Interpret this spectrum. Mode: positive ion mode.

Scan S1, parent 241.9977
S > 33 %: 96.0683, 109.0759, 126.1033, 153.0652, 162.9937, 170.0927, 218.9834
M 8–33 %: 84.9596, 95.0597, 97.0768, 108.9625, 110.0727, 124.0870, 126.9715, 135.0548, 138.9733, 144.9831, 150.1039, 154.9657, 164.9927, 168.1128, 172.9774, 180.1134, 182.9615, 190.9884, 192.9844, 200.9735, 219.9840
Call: No confident formula. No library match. RT = 0.2 min

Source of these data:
Source: Acinonyx jubatus
MS platform: maXis
Material: Nebraska Special Beef meat diet
Title: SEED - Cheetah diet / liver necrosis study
Keywords: cheetah, liver, diet, food, fecal
